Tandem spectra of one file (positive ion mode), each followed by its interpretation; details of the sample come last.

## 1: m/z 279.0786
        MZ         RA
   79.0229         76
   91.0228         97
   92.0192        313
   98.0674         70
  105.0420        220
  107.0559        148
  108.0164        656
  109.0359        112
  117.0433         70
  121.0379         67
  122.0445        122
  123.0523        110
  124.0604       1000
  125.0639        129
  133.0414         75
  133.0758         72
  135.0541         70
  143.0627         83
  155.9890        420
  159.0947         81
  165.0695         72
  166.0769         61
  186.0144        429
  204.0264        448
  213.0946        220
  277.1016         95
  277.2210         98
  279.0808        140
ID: Fragments with one fitting formula: 133.0758 C8H9N2+. Eluted at 0.3 min.

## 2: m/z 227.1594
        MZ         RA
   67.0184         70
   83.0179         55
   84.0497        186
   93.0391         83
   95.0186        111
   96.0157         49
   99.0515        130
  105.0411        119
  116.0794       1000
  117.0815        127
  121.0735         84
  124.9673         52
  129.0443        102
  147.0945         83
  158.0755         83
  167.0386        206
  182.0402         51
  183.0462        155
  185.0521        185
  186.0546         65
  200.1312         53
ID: Unknown. Eluted at 0.4 min.

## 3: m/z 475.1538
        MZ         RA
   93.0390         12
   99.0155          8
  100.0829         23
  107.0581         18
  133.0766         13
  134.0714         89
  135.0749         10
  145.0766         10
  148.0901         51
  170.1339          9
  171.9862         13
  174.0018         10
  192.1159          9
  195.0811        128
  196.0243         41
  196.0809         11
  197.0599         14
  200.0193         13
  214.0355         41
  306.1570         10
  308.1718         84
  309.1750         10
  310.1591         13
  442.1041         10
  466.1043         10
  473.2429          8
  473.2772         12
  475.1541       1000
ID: Fragments with one fitting formula: 145.0766 C9H9N2+, 134.0714 C7H8N3+, 133.0766 C8H9N2+. Eluted at 0.5 min.

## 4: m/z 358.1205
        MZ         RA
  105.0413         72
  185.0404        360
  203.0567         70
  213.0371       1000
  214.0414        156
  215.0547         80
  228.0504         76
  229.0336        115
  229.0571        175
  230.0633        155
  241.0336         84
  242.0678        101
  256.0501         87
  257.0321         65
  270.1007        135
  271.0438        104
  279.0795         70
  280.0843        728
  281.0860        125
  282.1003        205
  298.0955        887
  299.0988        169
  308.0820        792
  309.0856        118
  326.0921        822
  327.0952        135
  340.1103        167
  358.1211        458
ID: Mass differences fit H2O to 340.1103. Candidate ion formulas, none certain: C16H19F3N3OS+ 0.83. Top candidate: [M+H]+ of C16H18F3N3OS. Under C16H19F3N3OS+: assigned ions: 340.1103 C16H17F3N3S+, 326.0921 C15H15F3N3S+, 230.0633 C13H12NOS+, 229.0571 C13H7F2N2+, 185.0404 C12H6FO+. Eluted at 0.6 min.

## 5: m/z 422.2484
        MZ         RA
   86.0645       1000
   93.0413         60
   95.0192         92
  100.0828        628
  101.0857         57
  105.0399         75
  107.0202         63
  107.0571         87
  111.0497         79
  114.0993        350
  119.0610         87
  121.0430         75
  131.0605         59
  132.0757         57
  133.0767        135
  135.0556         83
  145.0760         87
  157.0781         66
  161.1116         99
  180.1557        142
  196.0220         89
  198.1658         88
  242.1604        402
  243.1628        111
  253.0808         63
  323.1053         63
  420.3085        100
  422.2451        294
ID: Fragments with one fitting formula: 145.0760 C9H9N2+, 131.0605 C8H7N2+. Eluted at 0.6 min.

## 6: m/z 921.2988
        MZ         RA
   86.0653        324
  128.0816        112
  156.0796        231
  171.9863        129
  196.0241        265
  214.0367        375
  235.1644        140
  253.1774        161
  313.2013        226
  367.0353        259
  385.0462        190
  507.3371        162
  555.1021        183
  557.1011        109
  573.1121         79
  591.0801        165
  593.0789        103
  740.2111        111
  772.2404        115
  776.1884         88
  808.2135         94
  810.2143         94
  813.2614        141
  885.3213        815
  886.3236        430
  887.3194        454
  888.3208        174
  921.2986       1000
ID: Mass differences fit HCl to 885.3213. Fragments with one fitting formula: 128.0816 C5H10N3O+. Eluted at 0.7 min.

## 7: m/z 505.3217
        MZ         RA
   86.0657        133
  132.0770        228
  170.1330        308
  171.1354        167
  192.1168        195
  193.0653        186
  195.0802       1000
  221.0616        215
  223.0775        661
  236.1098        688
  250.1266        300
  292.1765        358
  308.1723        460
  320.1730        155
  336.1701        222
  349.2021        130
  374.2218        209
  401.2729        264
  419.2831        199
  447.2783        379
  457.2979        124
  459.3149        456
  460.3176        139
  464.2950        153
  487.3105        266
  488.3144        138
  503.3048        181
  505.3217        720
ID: Mass differences fit H2O to 487.3105, CH2O2 to 459.3149. Eluted at 1.8 min.

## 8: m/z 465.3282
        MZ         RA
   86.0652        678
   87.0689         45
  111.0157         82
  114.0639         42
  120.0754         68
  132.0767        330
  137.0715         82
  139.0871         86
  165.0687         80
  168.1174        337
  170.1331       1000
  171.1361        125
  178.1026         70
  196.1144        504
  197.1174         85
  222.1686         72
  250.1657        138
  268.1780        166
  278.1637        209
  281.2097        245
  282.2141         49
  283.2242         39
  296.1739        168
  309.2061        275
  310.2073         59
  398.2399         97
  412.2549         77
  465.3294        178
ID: Fragments with one fitting formula: 139.0871 C7H11N2O+, 137.0715 C7H9N2O+. Eluted at 2.9 min.

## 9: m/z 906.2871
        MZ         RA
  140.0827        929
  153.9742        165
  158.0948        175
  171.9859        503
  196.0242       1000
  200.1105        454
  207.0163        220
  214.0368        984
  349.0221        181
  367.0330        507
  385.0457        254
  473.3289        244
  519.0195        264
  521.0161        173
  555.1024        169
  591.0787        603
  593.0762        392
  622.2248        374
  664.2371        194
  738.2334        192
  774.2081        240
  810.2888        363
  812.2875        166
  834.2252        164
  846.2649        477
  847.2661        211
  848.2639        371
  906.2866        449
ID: Mass differences fit C2H4O2 to 846.2649. Eluted at 3.5 min.

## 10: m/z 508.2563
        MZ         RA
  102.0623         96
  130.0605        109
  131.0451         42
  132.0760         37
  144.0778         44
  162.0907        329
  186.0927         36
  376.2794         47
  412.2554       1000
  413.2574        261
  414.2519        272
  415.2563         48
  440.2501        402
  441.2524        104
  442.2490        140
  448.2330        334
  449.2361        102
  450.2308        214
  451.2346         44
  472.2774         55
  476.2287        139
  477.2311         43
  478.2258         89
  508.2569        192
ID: Mass differences fit CH4O to 476.2287, C2H4O2 to 448.2330. Eluted at 3.7 min.

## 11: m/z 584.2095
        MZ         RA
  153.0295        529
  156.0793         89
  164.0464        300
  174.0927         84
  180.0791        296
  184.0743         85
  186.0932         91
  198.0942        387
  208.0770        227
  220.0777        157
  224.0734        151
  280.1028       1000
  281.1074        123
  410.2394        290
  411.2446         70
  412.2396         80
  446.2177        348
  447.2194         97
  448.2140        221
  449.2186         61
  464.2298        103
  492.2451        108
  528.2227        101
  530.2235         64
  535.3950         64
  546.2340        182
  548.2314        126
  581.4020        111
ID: Mass differences fit HCl to 548.2314. Fragments with one fitting formula: 153.0295 C6H5N2O3+. Eluted at 3.9 min.

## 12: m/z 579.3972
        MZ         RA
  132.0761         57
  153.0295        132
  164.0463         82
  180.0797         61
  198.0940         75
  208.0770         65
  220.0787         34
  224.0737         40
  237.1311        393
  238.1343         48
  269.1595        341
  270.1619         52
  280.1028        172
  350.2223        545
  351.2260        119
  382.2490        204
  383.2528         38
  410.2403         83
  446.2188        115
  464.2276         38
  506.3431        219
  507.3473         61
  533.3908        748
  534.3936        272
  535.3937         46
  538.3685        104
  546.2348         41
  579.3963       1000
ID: Mass differences fit CH2O2 to 533.3908. Fragments with one fitting formula: 153.0295 C6H5N2O3+. Eluted at 3.9 min.

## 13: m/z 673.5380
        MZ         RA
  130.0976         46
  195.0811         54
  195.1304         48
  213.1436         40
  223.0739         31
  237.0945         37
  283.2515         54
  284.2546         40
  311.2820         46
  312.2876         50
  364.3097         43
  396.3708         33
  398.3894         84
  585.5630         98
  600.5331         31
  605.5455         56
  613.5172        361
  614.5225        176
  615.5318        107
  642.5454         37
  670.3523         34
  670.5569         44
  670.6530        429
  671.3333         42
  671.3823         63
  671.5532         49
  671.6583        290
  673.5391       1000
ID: Mass differences fit C2H4O2 to 613.5172. Fragments with one fitting formula: 130.0976 C5H12N3O+. Eluted at 8.9 min.

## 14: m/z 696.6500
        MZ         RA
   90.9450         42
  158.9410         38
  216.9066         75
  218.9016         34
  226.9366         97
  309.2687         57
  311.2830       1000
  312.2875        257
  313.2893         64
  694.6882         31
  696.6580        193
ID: Candidate ion formulas, none certain: C43H86NO5+ 0.40. Eluted at 9.5 min.

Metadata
Sample origin: Moorena bouillonii
Instrument: impact HD
Study design: Crude extracts of field-collected -cultured Moorena bouillonii and related Lyngbya cyanobacteria from many tropical sites were profiled by LC-MS/MS for molecular networking. Samples include QC and analysis blanks; sites include shrimp-associated and non-associated collections.
Setting: Paracel Islands
Latitude and longitude as deposited: 16.85 N, 112.35 E
Extract: dichloromethane-methanol (2:1)
Shrimp association: shrimp
Material: cyanobacterial biomass
Title: Moorena bouillonii extracts
MassIVE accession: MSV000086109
